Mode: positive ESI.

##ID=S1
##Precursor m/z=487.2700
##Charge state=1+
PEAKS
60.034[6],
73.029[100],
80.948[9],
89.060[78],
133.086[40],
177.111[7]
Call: Low-mass fragments fit 89.060 C4H9O2+, 73.029 C3H5O2+. Candidate ion formulas, none certain: C28H39O7+ (score 0.52, explains 84%). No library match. It comes off at 7.6 min.

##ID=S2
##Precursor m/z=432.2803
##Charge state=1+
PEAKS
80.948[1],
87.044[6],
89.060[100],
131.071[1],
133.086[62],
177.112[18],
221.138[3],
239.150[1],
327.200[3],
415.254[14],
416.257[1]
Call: Neutral losses: NH3 to 415.254. Likely Nonaethylene glycol, OCCOCCOCCOCCOCCOCCOCCOCCOCCO (C18H38O10, [M+NH4]+). Class: Organooxygen compounds. Confidence 0.88. It comes off at 7.6 min.
Ranked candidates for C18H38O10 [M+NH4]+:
  Nonaethylene glycol, OCCOCCOCCOCCOCCOCCOCCOCCOCCO (0.88)
  not listed (0.12)

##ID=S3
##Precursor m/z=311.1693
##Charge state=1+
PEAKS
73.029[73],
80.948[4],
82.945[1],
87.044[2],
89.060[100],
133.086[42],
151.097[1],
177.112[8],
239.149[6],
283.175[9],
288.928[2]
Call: Likely O=COCCOCCOCCOCCOCCOCCO (C13H26O8, [M+H]+). Confidence 0.71. It comes off at 7.5 min.
Ranked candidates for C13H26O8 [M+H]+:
  O=COCCOCCOCCOCCOCCOCCO (0.71)
  O=C(O)CCOCCOCCOCCOCCOCCO (0.03)
  not listed (0.26)

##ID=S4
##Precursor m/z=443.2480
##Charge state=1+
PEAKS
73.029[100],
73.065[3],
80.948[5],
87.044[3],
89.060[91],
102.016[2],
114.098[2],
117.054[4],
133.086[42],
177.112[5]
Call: C19H39O11+; most likely C19H38O11 as [M+H]+. No structure assigned. Confidence 0.76. It comes off at 7.5 min.
Ranked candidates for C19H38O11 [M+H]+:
  O=COCCOCCOCCOCCOCCOCCOCCOCCOCCO (in silico) (0.17)
  O=C(O)CCOCCOCCOCCOCCOCCOCCOCCOCCO (0.05)
  not listed (0.78)

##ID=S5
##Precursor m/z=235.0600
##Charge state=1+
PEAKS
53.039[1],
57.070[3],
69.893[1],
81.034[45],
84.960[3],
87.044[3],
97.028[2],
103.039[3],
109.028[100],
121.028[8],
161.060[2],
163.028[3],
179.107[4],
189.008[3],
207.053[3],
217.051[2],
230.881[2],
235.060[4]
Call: Tentatively Cirsiumaldehyde, O=Cc1ccc(COCc2ccc(C=O)o2)o1 or a related isomer (C12H10O5, [M+H]+). Confidence 0.59. It comes off at 7.6 min.
Ranked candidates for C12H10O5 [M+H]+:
  Cirsiumaldehyde, O=Cc1ccc(COCc2ccc(C=O)o2)o1 (0.29)
  not listed (0.71)

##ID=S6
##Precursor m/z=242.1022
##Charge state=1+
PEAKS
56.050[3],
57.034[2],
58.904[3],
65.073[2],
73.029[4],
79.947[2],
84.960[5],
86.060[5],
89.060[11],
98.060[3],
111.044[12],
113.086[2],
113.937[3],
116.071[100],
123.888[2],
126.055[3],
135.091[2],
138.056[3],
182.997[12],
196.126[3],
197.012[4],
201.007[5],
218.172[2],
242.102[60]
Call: Tentative composition C11H16NO5+. Confidence 0.69. It comes off at 7.7 min.

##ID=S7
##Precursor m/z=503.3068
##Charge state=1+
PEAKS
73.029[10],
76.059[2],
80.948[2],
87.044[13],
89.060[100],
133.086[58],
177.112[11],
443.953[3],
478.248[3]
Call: [M+H]+ of C22H46O12; probably undecaethylene glycol, OCCOCCOCCOCCOCCOCCOCCOCCOCCOCCOCCO or a near isomer. Confidence 0.83. It comes off at 7.5 min.
Ranked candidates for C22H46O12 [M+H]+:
  undecaethylene glycol, OCCOCCOCCOCCOCCOCCOCCOCCOCCOCCOCCO (0.43)
  not listed (0.57)

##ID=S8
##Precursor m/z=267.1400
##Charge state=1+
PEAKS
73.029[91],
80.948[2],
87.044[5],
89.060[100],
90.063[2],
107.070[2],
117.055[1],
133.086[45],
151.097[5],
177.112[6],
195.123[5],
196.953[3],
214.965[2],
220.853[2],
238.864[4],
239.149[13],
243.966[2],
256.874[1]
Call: Low-mass fragments fit 89.060 C4H9O2+, 73.029 C3H5O2+. No confident formula. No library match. It comes off at 7.6 min.

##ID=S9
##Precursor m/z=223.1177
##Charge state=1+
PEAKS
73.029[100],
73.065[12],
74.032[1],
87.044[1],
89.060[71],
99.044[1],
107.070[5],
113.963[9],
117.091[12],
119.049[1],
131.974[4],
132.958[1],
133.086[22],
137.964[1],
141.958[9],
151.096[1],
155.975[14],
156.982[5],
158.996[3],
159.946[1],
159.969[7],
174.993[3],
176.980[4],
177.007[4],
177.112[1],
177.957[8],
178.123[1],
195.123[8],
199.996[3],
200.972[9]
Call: Likely 2-[2-[2-(2-hydroxyethoxy)ethoxy]ethoxy]ethyl formate, O=COCCOCCOCCOCCO (C9H18O6, [M+H]+). Class: Carboxylic acids and derivatives. Confidence 0.76. It comes off at 7.5 min.
Ranked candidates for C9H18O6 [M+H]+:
  2-[2-[2-(2-hydroxyethoxy)ethoxy]ethoxy]ethyl formate, O=COCCOCCOCCOCCO (0.76)
  not listed (0.24)

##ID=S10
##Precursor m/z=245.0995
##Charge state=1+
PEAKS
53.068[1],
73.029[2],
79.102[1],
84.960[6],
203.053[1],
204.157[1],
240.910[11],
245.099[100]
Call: Reads as inorganic or metal-containing ion. A better scan would help confirm this. Confidence 0.78. It comes off at 7.5 min.

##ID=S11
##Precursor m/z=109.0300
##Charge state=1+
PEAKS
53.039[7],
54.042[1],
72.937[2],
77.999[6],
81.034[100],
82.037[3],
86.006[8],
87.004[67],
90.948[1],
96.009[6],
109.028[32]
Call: C6H5O2+; most likely C6H4O2 as [M+H]+. No structure assigned. Confidence 0.80. It comes off at 7.5 min.
Ranked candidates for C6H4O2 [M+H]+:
  1,4-benzoquinone, O=C1C=CC(=O)C=C1 (0.18)
  1,2-Benzoquinone, O=C1C=CC=CC1=O (0.07)
  7-oxabicyclo[2.2.1]hepta-3,5-dien-2-one, O=C1C=C2C=CC1O2 (0.04)
  not listed (0.71)

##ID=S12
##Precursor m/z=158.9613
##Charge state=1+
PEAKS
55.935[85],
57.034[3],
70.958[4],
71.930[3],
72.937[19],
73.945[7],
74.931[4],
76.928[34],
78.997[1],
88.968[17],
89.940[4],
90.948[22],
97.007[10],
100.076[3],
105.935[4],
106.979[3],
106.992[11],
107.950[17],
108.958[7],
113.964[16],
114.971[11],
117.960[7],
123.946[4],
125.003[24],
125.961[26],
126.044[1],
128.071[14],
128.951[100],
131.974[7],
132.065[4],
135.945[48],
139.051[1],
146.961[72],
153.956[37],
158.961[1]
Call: Reads as inorganic or metal-containing ion. Confidence 0.80. It comes off at 7.5 min.

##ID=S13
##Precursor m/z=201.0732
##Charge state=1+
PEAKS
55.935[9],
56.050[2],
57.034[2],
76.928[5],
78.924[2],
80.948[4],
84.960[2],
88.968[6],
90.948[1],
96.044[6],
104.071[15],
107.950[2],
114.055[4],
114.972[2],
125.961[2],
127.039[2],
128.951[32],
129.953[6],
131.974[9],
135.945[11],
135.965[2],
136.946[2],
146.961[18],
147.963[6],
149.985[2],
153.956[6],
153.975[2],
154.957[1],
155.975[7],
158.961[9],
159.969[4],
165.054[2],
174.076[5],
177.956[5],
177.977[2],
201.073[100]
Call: Reads as inorganic or metal-containing ion. A better scan would help confirm this. Confidence 0.78. It comes off at 7.5 min.

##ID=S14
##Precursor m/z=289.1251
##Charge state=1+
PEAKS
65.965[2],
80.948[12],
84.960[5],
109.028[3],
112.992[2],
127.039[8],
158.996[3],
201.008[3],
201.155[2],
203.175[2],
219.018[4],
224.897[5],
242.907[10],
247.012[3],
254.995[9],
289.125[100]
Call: Ion formula C11H22NaO7+; adduct and structure open. Another ion of the same compound would help confirm this. It comes off at 7.5 min.

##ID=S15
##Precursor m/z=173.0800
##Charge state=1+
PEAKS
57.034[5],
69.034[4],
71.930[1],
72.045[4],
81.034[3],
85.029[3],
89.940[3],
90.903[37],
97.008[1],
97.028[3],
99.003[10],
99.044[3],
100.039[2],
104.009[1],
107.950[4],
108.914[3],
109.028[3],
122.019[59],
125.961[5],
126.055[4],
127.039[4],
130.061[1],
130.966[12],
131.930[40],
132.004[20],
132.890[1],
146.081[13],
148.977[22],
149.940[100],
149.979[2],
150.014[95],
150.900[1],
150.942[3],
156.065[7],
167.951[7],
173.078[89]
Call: Low-mass fragments fit 57.034 C3H5O+. No confident formula. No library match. It comes off at 7.5 min.

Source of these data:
Instrument: Q Exactive
Run type: blank
Method: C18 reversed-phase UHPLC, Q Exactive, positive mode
Data set: EMP 500 Metabolomics
